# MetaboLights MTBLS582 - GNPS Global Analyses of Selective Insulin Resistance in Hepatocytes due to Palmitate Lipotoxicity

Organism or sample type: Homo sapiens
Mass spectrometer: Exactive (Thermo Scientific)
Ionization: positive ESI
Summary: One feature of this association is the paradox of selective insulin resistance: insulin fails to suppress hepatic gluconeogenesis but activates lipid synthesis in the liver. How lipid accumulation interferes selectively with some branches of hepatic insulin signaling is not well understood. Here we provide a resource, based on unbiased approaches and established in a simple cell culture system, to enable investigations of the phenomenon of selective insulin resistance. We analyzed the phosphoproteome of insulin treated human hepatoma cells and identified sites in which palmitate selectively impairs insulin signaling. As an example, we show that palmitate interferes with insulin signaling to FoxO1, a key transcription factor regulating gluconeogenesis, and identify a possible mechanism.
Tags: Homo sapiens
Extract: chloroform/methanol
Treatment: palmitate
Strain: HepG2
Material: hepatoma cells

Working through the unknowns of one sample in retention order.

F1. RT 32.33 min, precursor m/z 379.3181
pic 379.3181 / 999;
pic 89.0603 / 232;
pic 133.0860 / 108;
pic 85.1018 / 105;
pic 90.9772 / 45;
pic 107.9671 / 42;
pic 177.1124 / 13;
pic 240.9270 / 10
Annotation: Tentative composition C22H44NaO3+.
Assigned peaks: 85.1018 C6H13+; 379.3181 precursor

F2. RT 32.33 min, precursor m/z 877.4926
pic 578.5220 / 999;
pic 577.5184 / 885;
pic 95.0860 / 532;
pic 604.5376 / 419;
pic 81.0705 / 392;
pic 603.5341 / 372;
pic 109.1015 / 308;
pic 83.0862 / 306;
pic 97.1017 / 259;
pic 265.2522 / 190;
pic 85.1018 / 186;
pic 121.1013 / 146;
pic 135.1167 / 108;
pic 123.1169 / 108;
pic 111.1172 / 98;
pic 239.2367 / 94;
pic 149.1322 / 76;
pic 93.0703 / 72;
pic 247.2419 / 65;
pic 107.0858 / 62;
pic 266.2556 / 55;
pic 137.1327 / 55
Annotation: Small ions: 137.1327 C10H17+, 123.1169 C9H15+, 121.1013 C9H13+, 111.1172 C8H15+, 109.1015 C8H13+, 107.0858 C8H11+, 97.1017 C7H13+, 95.0860 C7H11+, 93.0703 C7H9+, 85.1018 C6H13+, 83.0862 C6H11+, 81.0705 C6H9+.

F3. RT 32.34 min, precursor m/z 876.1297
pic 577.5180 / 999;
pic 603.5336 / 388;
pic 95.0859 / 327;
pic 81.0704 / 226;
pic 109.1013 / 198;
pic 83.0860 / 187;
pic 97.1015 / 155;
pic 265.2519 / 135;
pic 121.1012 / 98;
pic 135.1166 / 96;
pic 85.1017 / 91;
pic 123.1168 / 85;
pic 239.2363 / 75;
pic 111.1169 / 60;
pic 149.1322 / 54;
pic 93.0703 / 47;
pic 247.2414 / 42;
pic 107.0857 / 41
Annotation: Small ions: 123.1168 C9H15+, 121.1012 C9H13+, 111.1169 C8H15+, 109.1013 C8H13+, 97.1015 C7H13+, 95.0859 C7H11+, 85.1017 C6H13+, 83.0860 C6H11+, 81.0704 C6H9+.

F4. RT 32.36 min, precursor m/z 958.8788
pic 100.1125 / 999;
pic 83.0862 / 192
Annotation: Tentative composition C61H116NO6+.
Assigned peaks: 83.0862 C6H11+

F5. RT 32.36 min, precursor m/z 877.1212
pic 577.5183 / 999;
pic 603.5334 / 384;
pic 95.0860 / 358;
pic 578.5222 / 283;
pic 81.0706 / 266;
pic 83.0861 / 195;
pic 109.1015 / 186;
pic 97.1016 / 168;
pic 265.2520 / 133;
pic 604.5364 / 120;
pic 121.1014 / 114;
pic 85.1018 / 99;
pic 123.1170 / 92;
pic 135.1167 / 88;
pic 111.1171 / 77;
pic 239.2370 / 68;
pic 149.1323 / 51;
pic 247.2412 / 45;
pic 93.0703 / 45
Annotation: Small ions: 123.1170 C9H15+, 121.1014 C9H13+, 111.1171 C8H15+, 109.1015 C8H13+, 97.1016 C7H13+, 95.0860 C7H11+, 85.1018 C6H13+, 83.0861 C6H11+, 81.0706 C6H9+.

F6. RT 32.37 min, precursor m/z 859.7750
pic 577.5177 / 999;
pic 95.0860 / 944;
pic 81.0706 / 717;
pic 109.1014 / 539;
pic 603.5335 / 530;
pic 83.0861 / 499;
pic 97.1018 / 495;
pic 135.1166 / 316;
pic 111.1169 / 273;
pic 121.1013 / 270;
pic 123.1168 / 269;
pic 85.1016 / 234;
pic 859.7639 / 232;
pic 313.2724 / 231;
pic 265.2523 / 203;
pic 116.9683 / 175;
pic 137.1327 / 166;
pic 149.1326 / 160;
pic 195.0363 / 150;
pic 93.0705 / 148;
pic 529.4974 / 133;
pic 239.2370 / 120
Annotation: Composition C55H103O6+; not identified further. Likely class: Glycerolipids.
Assigned peaks: 81.0706 C6H9+; 83.0861 C6H11+; 85.1016 C6H13+; 93.0705 C7H9+; 95.0860 C7H11+; 97.1018 C7H13+; 109.1014 C8H13+; 111.1169 C8H15+; 121.1013 C9H13+; 123.1168 C9H15+; 135.1166 C10H15+; 137.1327 C10H17+; 149.1326 C11H17+; 239.2370 C16H31O+

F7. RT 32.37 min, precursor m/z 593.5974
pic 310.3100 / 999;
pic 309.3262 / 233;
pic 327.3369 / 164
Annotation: Tentative composition C38H77N2O2+. This spectrum alone may not be enough to confirm it.

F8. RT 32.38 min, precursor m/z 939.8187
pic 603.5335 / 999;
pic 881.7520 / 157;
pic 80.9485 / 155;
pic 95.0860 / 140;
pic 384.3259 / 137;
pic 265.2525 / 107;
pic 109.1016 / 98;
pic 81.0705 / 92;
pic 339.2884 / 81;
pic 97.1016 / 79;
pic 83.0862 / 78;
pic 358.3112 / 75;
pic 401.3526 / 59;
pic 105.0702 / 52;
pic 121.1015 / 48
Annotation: Small ions: 109.1016 C8H13+, 105.0702 C8H9+, 97.1016 C7H13+, 95.0860 C7H11+, 83.0862 C6H11+, 81.0705 C6H9+.

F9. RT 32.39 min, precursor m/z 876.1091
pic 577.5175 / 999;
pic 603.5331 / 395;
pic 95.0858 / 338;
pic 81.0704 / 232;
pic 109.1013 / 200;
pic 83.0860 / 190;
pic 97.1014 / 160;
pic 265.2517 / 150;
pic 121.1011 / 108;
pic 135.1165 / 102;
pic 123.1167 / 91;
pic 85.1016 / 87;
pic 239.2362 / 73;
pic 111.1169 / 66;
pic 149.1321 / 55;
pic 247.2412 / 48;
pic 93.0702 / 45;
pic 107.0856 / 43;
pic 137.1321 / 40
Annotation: Small ions: 111.1169 C8H15+, 109.1013 C8H13+, 97.1014 C7H13+, 95.0858 C7H11+, 85.1016 C6H13+, 83.0860 C6H11+, 81.0704 C6H9+.

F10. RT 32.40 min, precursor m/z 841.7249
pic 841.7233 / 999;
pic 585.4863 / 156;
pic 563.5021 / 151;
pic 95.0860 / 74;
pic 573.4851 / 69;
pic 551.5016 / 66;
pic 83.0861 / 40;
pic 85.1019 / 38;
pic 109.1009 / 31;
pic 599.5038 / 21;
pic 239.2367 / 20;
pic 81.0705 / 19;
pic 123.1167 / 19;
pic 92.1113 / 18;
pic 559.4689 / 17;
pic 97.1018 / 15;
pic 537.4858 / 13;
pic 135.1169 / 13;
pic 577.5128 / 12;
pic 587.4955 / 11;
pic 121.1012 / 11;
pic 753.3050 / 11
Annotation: Small ions: 135.1169 C10H15+, 123.1167 C9H15+, 121.1012 C9H13+, 97.1018 C7H13+, 95.0860 C7H11+, 85.1019 C6H13+, 83.0861 C6H11+, 81.0705 C6H9+.

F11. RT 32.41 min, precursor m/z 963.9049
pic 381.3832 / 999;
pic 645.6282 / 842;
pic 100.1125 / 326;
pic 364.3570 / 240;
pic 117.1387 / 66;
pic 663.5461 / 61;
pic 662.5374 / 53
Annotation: Small ions: 117.1387 C6H17N2+, 100.1125 C6H14N+.

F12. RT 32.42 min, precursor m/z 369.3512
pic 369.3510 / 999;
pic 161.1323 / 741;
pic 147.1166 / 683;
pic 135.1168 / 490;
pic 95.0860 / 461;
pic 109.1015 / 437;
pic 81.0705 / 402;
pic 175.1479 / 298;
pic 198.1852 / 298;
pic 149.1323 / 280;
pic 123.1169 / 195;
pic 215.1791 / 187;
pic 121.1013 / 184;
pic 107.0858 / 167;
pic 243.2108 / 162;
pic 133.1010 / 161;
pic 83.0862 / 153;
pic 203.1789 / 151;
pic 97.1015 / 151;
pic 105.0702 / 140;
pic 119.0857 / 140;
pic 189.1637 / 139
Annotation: Tentatively 5-beta-cholestan-3-beta,6-beta-diol, CC(C)CCCC(C)C1CCC2C3CC(O)C4CC(O)CCC4(C)C3CCC12C or a related isomer (C27H48O2, [M+H-2H2O]+). Likely class: Steroids and steroid derivatives.
Assigned peaks: 81.0705 C6H9+; 83.0862 C6H11+; 95.0860 C7H11+; 97.1015 C7H13+; 105.0702 C8H9+; 107.0858 C8H11+; 109.1015 C8H13+; 119.0857 C9H11+; 121.1013 C9H13+; 123.1169 C9H15+; 133.1010 C10H13+; 135.1168 C10H15+; 147.1166 C11H15+; 149.1323 C11H17+; 161.1323 C12H17+; 175.1479 C13H19+; 189.1637 C14H21+; 243.2108 C18H27+; 369.3510 precursor
Possible structures (probability): Cholesterol, CC(C)CCCC(C)C1CCC2C3CC=C4CC(O)CCC4(C)C3CCC12C as [M+H-H2O]+: 30%; 5-beta-cholestan-3-beta,6-beta-diol, CC(C)CCCC(C)C1CCC2C3CC(O)C4CC(O)CCC4(C)C3CCC12C as [M+H-2H2O]+: 5%; something else: 65%

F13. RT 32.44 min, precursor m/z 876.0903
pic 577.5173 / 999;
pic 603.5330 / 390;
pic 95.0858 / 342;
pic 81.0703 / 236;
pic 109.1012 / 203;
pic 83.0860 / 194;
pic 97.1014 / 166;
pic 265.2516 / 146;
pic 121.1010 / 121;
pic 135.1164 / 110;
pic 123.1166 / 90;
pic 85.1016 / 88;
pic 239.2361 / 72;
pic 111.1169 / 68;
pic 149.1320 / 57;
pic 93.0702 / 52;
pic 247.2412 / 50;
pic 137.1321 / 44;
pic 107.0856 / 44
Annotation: Small ions: 111.1169 C8H15+, 109.1012 C8H13+, 97.1014 C7H13+, 95.0858 C7H11+, 93.0702 C7H9+, 85.1016 C6H13+, 83.0860 C6H11+, 81.0703 C6H9+.

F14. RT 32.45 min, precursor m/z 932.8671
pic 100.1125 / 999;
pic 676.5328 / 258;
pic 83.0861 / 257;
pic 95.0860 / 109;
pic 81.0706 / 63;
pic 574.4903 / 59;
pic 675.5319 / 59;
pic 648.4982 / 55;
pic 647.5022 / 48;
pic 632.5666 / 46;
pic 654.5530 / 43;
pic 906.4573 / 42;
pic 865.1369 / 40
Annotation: Tentative composition C59H114NO6+. This scan alone may not settle the call.
Assigned peaks: 81.0706 C6H9+; 83.0861 C6H11+; 95.0860 C7H11+

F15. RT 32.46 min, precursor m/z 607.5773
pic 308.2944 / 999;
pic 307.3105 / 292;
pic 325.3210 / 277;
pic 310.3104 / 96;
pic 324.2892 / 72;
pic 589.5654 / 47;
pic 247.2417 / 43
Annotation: C38H75N2O3+; most likely C38H74N2O3 as [M+H]+. No structure assigned.

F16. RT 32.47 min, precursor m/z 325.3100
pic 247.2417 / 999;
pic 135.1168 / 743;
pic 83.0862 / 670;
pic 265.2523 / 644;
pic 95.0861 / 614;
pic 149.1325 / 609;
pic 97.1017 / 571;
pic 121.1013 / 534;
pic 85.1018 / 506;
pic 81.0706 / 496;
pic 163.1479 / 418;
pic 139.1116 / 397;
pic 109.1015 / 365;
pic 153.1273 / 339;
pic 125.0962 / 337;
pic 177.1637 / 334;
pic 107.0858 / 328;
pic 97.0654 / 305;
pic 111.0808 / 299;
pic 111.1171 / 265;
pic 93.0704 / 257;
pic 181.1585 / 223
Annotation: Small ions: 125.0962 C8H13O+, 121.1013 C9H13+, 111.1171 C8H15+, 111.0808 C7H11O+, 109.1015 C8H13+, 107.0858 C8H11+, 97.1017 C7H13+, 97.0654 C6H9O+, 95.0861 C7H11+, 93.0704 C7H9+, 85.1018 C6H13+, 83.0862 C6H11+, 81.0706 C6H9+.

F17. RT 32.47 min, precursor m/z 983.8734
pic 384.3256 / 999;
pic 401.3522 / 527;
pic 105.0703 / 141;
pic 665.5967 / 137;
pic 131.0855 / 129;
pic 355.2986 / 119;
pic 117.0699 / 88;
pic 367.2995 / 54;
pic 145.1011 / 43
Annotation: Small ions: 131.0855 C10H11+, 117.0699 C9H9+, 105.0703 C8H9+.

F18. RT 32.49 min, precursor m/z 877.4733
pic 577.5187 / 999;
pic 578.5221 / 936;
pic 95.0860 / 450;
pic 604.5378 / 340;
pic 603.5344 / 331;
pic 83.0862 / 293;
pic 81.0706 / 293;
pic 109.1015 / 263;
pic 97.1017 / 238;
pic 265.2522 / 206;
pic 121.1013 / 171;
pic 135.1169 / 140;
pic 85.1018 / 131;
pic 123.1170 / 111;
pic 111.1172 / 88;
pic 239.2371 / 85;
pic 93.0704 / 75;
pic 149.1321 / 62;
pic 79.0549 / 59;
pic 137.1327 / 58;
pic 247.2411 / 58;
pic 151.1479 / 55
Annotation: Small ions: 137.1327 C10H17+, 135.1169 C10H15+, 123.1170 C9H15+, 121.1013 C9H13+, 111.1172 C8H15+, 109.1015 C8H13+, 97.1017 C7H13+, 95.0860 C7H11+, 93.0704 C7H9+, 85.1018 C6H13+, 83.0862 C6H11+, 81.0706 C6H9+, 79.0549 C6H7+.

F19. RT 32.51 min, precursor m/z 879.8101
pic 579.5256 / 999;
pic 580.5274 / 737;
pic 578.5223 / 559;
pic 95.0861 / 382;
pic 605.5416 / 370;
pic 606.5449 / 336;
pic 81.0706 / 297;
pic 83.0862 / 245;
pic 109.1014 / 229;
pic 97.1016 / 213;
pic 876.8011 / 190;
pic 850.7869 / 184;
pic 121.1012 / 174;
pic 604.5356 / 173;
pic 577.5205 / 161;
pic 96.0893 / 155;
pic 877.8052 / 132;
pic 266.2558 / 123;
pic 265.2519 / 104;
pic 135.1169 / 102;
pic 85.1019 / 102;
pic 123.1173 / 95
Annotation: Tentative composition C54H107N2O6+. This ion alone may not settle the call.
Assigned peaks: 81.0706 C6H9+; 83.0862 C6H11+; 85.1019 C6H13+; 95.0861 C7H11+; 97.1016 C7H13+; 109.1014 C8H13+; 121.1012 C9H13+; 123.1173 C9H15+; 135.1169 C10H15+; 577.5205 C37H69O4+; 605.5416 C38H71NO4+•; 850.7869 C53H104NO6+ (loss of CH3N)

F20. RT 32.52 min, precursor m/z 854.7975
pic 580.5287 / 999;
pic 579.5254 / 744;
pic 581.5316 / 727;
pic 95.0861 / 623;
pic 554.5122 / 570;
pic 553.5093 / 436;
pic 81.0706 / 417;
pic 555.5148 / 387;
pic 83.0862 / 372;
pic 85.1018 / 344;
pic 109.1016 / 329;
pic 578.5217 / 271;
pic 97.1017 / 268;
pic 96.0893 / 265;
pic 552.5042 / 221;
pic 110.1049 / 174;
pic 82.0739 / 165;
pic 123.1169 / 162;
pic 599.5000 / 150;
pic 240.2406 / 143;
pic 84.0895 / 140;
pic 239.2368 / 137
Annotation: Small ions: 123.1169 C9H15+, 109.1016 C8H13+, 97.1017 C7H13+, 95.0861 C7H11+, 85.1018 C6H13+, 83.0862 C6H11+, 81.0706 C6H9+.

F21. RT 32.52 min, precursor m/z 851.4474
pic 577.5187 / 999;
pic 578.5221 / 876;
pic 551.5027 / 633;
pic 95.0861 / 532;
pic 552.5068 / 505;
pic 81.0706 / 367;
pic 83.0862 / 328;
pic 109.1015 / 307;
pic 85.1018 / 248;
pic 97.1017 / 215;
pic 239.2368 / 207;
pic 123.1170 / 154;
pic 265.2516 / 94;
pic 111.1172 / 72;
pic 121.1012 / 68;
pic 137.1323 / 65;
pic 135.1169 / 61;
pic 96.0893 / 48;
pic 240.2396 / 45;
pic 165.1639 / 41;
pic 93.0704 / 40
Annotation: Small ions: 135.1169 C10H15+, 123.1170 C9H15+, 121.1012 C9H13+, 111.1172 C8H15+, 109.1015 C8H13+, 97.1017 C7H13+, 95.0861 C7H11+, 85.1018 C6H13+, 83.0862 C6H11+, 81.0706 C6H9+.

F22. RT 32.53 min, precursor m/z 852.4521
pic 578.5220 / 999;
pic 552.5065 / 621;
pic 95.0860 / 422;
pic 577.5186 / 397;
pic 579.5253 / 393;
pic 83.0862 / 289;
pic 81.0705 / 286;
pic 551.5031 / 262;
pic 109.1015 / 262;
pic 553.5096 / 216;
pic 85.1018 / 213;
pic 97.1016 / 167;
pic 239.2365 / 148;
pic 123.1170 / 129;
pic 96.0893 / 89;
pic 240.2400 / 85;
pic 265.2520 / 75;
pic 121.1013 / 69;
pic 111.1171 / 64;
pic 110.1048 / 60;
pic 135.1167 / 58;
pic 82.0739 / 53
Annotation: Small ions: 123.1170 C9H15+, 121.1013 C9H13+, 111.1171 C8H15+, 109.1015 C8H13+, 97.1016 C7H13+, 95.0860 C7H11+, 85.1018 C6H13+, 83.0862 C6H11+, 81.0705 C6H9+.
